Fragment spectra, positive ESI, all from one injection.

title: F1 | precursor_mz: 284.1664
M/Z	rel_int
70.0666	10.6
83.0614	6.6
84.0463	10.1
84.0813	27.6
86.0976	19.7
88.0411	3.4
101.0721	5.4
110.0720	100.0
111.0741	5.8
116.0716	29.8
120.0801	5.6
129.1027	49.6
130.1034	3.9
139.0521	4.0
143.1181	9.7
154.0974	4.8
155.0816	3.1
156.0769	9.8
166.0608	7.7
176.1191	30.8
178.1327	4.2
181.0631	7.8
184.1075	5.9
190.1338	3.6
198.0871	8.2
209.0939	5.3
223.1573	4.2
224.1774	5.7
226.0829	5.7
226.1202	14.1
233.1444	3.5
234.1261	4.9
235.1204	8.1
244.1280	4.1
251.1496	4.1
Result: Fragments with one fitting formula: 86.0976 C5H12N+, 84.0813 C5H10N+, 83.0614 C4H7N2+. Often a marker: 86.0976 (leucine or isoleucine immonium), 84.0813 (lysine or pipecolate immonium); isomers are possible. No confident formula. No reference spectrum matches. Eluted at 2.2 min.

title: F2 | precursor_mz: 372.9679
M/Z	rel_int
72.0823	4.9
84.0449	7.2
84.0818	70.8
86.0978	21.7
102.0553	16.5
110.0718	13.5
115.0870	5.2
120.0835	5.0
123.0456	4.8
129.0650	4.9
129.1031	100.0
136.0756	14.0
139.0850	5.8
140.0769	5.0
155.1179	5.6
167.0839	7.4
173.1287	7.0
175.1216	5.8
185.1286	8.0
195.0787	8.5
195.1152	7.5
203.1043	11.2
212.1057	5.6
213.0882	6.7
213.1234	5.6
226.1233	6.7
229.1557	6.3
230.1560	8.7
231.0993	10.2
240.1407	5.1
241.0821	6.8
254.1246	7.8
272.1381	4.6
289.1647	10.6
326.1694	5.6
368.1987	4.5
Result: Fragments with one fitting formula: 115.0870 C5H11N2O+, 102.0553 C4H8NO2+, 84.0818 C5H10N+, 84.0449 C4H6NO+. Often a marker: 84.0818 (lysine or pipecolate immonium); isomers are possible. No confident formula. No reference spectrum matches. Eluted at 2.2 min.

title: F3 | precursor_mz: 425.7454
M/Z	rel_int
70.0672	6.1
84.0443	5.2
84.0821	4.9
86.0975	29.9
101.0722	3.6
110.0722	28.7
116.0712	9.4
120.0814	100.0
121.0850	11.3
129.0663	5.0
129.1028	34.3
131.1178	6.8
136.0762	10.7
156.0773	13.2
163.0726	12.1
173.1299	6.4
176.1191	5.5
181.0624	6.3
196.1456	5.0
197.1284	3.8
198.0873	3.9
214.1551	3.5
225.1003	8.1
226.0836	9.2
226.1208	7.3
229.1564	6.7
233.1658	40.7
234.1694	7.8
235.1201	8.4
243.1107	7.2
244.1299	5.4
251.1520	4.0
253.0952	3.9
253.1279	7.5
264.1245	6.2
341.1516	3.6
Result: Fragments with one fitting formula: 129.0663 C5H9N2O2+, 116.0712 C5H10NO2+, 86.0975 C5H12N+, 84.0443 C4H6NO+. Often a marker: 86.0975 (leucine or isoleucine immonium); isomers are possible. No confident formula. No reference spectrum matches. Eluted at 2.2 min.

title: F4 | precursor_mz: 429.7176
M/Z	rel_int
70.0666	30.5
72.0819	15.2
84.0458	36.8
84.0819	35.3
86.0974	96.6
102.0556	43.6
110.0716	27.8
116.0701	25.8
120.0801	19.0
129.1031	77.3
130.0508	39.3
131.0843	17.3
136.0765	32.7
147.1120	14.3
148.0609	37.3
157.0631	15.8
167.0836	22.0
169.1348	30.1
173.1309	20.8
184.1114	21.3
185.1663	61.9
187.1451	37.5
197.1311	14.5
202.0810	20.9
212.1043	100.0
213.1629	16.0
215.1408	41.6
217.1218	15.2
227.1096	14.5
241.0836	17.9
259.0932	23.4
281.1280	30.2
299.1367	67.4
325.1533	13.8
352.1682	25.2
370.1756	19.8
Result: Fragments with one fitting formula: 169.1348 C9H17N2O+, 130.0508 C5H8NO3+, 116.0701 C5H10NO2+, 102.0556 C4H8NO2+, 86.0974 C5H12N+, 84.0819 C5H10N+, 72.0819 C4H10N+. Often a marker: 86.0974 (leucine or isoleucine immonium), 84.0819 (lysine or pipecolate immonium); isomers are possible. No confident formula. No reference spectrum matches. Eluted at 2.4 min.

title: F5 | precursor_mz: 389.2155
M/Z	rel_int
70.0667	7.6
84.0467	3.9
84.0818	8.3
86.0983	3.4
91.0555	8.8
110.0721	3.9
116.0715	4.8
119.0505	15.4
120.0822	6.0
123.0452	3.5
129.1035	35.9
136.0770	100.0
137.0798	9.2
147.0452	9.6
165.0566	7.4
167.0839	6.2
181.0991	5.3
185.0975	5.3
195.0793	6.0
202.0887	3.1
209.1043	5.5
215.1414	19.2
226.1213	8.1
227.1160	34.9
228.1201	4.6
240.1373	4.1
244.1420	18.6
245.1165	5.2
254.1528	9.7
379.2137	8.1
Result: Fragments with one fitting formula: 84.0818 C5H10N+. No confident formula. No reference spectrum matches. Eluted at 2.5 min.

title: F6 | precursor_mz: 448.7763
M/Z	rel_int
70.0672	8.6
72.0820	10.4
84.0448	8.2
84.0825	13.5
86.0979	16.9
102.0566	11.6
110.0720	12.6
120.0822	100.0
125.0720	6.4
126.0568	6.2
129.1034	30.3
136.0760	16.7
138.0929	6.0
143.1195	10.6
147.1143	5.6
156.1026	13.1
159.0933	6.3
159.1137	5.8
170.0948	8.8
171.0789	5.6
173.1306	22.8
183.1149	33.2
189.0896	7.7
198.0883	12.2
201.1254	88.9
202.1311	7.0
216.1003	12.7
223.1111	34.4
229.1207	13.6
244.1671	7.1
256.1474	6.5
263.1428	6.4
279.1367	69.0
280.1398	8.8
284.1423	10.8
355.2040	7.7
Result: Fragments with one fitting formula: 156.1026 C8H14NO2+, 125.0720 C6H9N2O+, 84.0448 C4H6NO+. No confident formula. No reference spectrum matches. Eluted at 2.6 min.

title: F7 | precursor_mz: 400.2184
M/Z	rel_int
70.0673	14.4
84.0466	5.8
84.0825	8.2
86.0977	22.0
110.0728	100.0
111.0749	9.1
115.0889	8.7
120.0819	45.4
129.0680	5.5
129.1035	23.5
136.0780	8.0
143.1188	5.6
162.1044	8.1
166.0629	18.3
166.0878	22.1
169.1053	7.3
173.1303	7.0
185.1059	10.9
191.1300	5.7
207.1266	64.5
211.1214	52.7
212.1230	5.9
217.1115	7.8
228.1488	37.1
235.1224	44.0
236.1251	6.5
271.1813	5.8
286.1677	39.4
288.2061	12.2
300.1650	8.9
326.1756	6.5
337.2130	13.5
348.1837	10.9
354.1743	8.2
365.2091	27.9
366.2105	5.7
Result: Fragments with one fitting formula: 143.1188 C7H15N2O+. No confident formula. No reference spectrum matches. Eluted at 2.7 min.

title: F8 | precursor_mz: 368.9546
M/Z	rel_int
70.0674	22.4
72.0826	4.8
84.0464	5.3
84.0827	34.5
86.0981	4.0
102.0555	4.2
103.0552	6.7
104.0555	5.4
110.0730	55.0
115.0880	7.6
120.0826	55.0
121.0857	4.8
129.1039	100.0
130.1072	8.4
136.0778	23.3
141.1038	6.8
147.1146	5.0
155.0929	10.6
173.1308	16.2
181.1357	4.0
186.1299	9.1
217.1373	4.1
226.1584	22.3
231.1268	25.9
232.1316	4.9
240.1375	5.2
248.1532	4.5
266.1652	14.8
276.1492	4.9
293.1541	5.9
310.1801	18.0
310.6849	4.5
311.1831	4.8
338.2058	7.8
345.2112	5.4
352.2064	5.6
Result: Fragments with one fitting formula: 155.0929 C6H11N4O+, 103.0552 C8H7+. No confident formula. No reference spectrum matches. Eluted at 2.8 min.

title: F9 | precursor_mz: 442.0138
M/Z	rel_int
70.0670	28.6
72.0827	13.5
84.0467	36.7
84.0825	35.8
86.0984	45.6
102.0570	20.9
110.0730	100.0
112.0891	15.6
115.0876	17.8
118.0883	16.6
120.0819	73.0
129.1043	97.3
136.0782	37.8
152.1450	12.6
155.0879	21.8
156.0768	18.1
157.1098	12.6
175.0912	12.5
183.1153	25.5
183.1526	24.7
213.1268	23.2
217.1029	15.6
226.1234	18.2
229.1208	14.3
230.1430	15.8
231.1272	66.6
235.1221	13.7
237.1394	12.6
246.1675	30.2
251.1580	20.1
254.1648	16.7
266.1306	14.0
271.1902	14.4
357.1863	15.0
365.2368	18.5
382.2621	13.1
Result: Fragments with one fitting formula: 156.0768 C6H10N3O2+, 115.0876 C5H11N2O+. No confident formula. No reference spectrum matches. Eluted at 2.8 min.

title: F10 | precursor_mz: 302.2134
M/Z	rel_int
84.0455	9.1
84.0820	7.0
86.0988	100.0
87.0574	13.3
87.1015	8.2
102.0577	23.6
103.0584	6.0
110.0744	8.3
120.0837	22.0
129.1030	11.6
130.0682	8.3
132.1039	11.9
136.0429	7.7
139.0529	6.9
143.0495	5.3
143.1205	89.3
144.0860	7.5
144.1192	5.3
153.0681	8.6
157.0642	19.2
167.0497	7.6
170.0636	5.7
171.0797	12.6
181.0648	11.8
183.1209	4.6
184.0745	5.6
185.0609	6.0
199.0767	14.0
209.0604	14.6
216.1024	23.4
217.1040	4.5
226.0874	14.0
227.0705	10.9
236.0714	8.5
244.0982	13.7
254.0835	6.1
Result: Fragments with one fitting formula: 84.0455 C4H6NO+. No confident formula. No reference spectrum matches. Eluted at 3.1 min.

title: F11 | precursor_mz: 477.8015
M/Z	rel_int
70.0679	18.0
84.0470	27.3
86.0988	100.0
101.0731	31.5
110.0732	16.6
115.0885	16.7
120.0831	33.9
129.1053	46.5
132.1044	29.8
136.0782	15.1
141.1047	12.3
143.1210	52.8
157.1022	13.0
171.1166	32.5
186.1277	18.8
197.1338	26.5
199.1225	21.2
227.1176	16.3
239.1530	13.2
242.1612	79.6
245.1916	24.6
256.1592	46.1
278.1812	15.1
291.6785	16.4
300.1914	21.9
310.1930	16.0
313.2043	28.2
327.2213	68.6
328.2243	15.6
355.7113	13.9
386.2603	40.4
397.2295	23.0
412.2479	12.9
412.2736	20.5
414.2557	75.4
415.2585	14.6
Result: Fragments with one fitting formula: 171.1166 C13H15+, 157.1022 C12H13+. No confident formula. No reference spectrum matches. Eluted at 3.3 min.

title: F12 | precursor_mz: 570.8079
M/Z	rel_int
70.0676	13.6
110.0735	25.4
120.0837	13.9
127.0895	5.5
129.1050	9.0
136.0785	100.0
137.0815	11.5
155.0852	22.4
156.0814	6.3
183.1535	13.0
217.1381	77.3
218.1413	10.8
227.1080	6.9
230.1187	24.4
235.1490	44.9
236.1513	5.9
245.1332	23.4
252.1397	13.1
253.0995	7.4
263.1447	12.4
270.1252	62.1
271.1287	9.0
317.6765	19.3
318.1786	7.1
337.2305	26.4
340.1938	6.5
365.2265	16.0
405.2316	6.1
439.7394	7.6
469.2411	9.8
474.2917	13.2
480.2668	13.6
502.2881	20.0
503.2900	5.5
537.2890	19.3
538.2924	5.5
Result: Fragments with one fitting formula: 156.0814 C11H10N+, 155.0852 C12H11+. No confident formula. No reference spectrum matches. Eluted at 3.5 min.

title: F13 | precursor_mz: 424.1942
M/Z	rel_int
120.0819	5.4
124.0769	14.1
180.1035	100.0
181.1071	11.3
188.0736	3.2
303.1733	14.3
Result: Fragments with one fitting formula: 124.0769 C7H10NO+. No confident formula. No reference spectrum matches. Eluted at 3.6 min.

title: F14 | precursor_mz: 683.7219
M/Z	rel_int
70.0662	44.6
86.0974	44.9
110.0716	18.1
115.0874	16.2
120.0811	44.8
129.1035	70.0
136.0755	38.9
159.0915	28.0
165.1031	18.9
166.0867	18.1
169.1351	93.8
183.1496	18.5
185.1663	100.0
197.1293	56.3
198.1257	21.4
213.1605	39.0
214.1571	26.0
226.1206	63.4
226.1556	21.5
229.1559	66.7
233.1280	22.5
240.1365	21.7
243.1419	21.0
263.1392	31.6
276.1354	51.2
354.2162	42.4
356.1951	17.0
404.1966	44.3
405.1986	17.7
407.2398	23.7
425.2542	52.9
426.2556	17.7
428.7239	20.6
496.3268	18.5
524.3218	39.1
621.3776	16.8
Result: Fragments with one fitting formula: 159.0915 C10H11N2+, 115.0874 C5H11N2O+, 86.0974 C5H12N+, 70.0662 C4H8N+. Often a marker: 159.0915 (tryptophan immonium), 86.0974 (leucine or isoleucine immonium), 70.0662 (proline immonium); isomers are possible. No confident formula. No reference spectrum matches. Eluted at 3.6 min.

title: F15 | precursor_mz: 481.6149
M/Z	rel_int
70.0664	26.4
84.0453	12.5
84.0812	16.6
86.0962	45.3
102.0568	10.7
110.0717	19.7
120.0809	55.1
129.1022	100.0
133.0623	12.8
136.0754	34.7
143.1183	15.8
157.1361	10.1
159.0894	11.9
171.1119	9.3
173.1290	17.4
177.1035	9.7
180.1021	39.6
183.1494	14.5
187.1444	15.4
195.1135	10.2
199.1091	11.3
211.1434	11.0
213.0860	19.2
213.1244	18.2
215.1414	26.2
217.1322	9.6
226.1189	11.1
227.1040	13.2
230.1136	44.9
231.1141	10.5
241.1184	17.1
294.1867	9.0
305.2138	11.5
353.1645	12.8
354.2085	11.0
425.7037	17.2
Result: Fragments with one fitting formula: 86.0962 C5H12N+, 84.0812 C5H10N+, 84.0453 C4H6NO+. Often a marker: 86.0962 (leucine or isoleucine immonium), 84.0812 (lysine or pipecolate immonium); isomers are possible. No confident formula. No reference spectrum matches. Eluted at 3.6 min.

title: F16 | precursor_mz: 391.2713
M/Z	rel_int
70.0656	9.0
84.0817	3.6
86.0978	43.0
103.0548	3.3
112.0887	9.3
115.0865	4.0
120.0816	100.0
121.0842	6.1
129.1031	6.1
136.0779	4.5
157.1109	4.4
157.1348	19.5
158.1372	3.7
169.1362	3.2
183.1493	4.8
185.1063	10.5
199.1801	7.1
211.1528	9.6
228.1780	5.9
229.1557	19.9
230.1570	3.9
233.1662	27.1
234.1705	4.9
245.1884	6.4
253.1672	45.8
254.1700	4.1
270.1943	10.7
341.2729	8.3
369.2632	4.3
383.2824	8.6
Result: Tentative composition C21H35N4O3+. Eluted at 3.7 min.
Chance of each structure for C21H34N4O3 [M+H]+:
CC(C)CC(NC(=O)C(CC(C)C)NC(=O)C(N)Cc1ccccc1)C(N)=O: 8%
CC(C)CC(N)C(=O)NC(CC(C)C)C(=O)NC(Cc1ccccc1)C(N)=O: 5%
other: 87%
Annotated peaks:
m/z 253.1672 C12H21N4O2+
m/z 233.1662 C14H21N2O+
m/z 229.1557 C11H21N2O3+
m/z 199.1801 C11H23N2O+
m/z 183.1493 C10H19N2O+
m/z 157.1348 C8H17N2O+
m/z 70.0656 C4H8N+

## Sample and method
Organism or sample type: Mus musculus
Mass spectrometer: impact
Study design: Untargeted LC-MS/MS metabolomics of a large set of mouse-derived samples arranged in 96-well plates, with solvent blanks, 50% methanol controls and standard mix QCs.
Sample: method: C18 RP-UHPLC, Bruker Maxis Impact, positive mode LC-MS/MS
